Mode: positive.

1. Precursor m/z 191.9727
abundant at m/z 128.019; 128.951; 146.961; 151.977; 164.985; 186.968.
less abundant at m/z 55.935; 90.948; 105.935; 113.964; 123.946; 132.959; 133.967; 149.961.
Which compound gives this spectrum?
Likely inorganic or metal-containing ion. Estimated probability 0.65. Elutes at 19 s.

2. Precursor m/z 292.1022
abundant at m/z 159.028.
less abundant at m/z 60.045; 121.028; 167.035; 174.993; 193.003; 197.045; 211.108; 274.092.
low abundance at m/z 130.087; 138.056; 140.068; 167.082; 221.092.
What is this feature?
Ion C11H18NO8+, likely [M+H]+ of C11H17NO8; structure open. Elutes at 21 s.

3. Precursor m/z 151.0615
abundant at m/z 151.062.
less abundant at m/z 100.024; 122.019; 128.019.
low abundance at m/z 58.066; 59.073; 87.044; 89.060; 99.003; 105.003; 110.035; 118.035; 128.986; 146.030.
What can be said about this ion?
Ion formula probably C5H12NO2S+. The selected precursor is its M+1 isotope peak. Elutes at 24 s.

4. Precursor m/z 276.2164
abundant at m/z 258.207 [C14H28NO3+]; 276.216 [C14H30NO4+ (precursor)].
less abundant at m/z 172.097.
low abundance at m/z 81.070 [C6H9+]; 87.044 [C4H7O2+]; 117.998; 118.086 [C5H12NO2+]; 141.128; 158.154 [C9H20NO+]; 174.112 [C8H16NO3+]; 212.946; 229.929; 229.994; 253.880.
Annotation?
Ion formula probably C14H30NO4+. This scan alone may not settle the call. Estimated probability 0.75. Elutes at 161 s.

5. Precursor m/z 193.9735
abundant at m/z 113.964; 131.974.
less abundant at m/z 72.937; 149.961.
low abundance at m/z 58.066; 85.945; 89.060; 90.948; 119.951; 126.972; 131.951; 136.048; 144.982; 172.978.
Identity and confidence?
Likely inorganic or metal-containing ion. Estimated probability 0.80. Elutes at 181 s.

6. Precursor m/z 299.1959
abundant at m/z 84.081 [C5H10N+]; 138.091 [C8H12NO+]; 201.123 [C9H17N2O3+].
less abundant at m/z 130.086 [C6H12NO2+]; 299.194 [C15H27N2O4+ (precursor)].
low abundance at m/z 71.086; 112.112; 128.070; 156.102; 173.128 [C8H17N2O2+]; 183.113 [C9H15N2O2+]; 202.127; 281.187.
Annotation?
Ion formula probably C15H27N2O4+. Likely class: Carboxylic acids and derivatives. Estimated probability 0.79. Elutes at 192 s.

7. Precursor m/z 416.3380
abundant at m/z 416.337 [C23H46NO5+ (precursor)].
less abundant at m/z 102.091 [C5H12NO+].
low abundance at m/z 60.081 [C3H10N+]; 67.055 [C5H7+]; 77.025; 81.070 [C6H9+]; 83.009; 87.045 [C4H7O2+]; 95.085 [C7H11+]; 104.107 [C5H14NO+]; 109.101 [C8H13+]; 168.207; 270.887; 405.310.
Which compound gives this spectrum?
Ion formula probably C23H46NO5+. This scan alone may not settle the call. Estimated probability 0.89. Elutes at 244 s.

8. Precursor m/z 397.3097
abundant at m/z 397.310 [C27H41O2+ (precursor)].
less abundant at m/z 81.070 [C6H9+]; 95.085 [C7H11+]; 109.101 [C8H13+]; 145.101 [C11H13+]; 159.117 [C12H15+]; 379.301.
low abundance at m/z 107.086 [C8H11+]; 121.101 [C9H13+]; 135.117 [C10H15+]; 157.102 [C12H13+]; 171.117 [C13H15+]; 269.188; 285.220 [C20H29O+].
Annotation?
Ion formula C27H41O2+; adduct and structure open. Likely class: Steroids and steroid derivatives. Estimated probability 1.00. Elutes at 262 s.

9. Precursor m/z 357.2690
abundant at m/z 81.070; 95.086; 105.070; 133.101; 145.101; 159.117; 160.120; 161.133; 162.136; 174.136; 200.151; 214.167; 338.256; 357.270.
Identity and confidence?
Small ions: 145.101 C11H13+, 133.101 C10H13+, 105.070 C8H9+, 95.086 C7H11+, 81.070 C6H9+. Elutes at 273 s.

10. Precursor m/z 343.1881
abundant at m/z 57.070 [C4H9+]; 81.070 [C6H9+]; 95.085 [C7H11+]; 109.101 [C8H13+]; 119.086 [C9H11+]; 121.101 [C9H13+]; 133.101 [C10H13+]; 135.117 [C10H15+]; 143.011 [C7H4NaO2+]; 147.117 [C11H15+]; 149.132 [C11H17+]; 161.133 [C12H17+]; 243.099 [C13H16NaO3+].
less abundant at m/z 175.148 [C13H19+].
Identity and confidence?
Ion formula probably C19H28NaO4+. This ion alone may not settle the call. Estimated probability 0.86. Elutes at 283 s.

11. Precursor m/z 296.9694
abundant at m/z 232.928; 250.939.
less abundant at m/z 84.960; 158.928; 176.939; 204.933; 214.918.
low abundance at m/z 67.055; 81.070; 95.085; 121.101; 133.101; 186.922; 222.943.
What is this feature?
Likely inorganic or metal-containing ion. Estimated probability 0.80. Elutes at 289 s.

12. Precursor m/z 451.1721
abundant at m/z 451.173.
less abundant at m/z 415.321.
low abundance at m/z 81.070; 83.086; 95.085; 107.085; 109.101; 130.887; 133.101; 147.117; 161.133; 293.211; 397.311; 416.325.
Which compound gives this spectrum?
Ion formula C24H28NaO7+; adduct and structure open. This ion alone may not settle the call. Elutes at 298 s.

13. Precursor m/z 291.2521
abundant at m/z 89.060.
less abundant at m/z 57.070 [C4H9+]; 71.086 [C5H11+]; 85.101 [C6H13+]; 151.097 [C6H15O4+].
low abundance at m/z 87.044 [C4H7O2+]; 89.096 [C5H13O+]; 133.086.
Annotation?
[M+H]+ of C16H34O4; probably 2-[2-(2-decoxyethoxy)ethoxy]ethanol, CCCCCCCCCCOCCOCCOCCO or a near isomer. Likely class: Organooxygen compounds. Estimated probability 0.73. Elutes at 375 s.
Structure candidates for C16H34O4 [M+H]+, most likely first: 2-[2-(2-decoxyethoxy)ethoxy]ethanol, CCCCCCCCCCOCCOCCOCCO, p=0.73; something else, p=0.27

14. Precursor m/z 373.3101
abundant at m/z 69.070 [C5H9+]; 81.070 [C6H9+]; 90.977; 93.070 [C7H9+]; 95.085 [C7H11+]; 97.101 [C7H13+]; 107.086 [C8H11+]; 109.102 [C8H13+]; 121.101 [C9H13+]; 135.117 [C10H15+]; 147.117 [C11H15+]; 149.133 [C11H17+]; 217.196 [C16H25+]; 373.311 [C25H41O2+ (precursor)].
Best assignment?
Ion formula C25H41O2+; adduct and structure open. Estimated probability 1.00. Elutes at 446 s.

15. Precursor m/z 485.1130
abundant at m/z 187.036; 321.276; 485.113 [C23H21F3N2NaO3S+ (precursor)].
low abundance at m/z 73.028 [C3H5O2+]; 82.944; 90.977; 106.029; 137.911; 238.216.
Annotation?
Ion formula probably C23H21F3N2NaO3S+. This ion alone may not settle the call. Estimated probability 0.76. Elutes at 447 s.

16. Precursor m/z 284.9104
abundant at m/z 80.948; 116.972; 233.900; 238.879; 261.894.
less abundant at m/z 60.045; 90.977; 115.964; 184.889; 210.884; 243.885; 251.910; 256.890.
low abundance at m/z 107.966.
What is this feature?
Likely inorganic or metal-containing ion. Estimated probability 0.80. Elutes at 475 s.

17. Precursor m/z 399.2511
abundant at m/z 57.070 [C4H9+ from *CCCC]; 199.073 [C6H16O5P+].
less abundant at m/z 80.948; 101.096 [C6H13O+ from *CCOCCCC]; 115.964.
low abundance at m/z 55.055 [C4H7+]; 71.086 [C5H11+]; 83.085 [C6H11+]; 90.977; 98.985 [H4O4P+]; 147.064 [C6H11O4+]; 156.138; 210.903; 299.160.
Which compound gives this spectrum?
Likely Tri(butoxyethyl)phosphate, CCCCOCCOP(=O)(OCCOCCCC)OCCOCCCC (C18H39O7P, [M+H]+). Likely class: Organic phosphoric acids and derivatives. This scan alone may not settle the call. Estimated probability 0.90. Elutes at 484 s.
Structure candidates for C18H39O7P [M+H]+, most likely first: Tri(butoxyethyl)phosphate, CCCCOCCOP(=O)(OCCOCCCC)OCCOCCCC, p=0.90; something else, p=0.10

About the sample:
Sample origin: Mus musculus
MS platform: Q Exactive
Preparation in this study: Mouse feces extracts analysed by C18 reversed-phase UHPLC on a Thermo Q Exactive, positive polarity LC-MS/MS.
Genotype: Fpr1 knockout
Medium: high-fat diet
Material: feces
Project: SEED - Fpr1
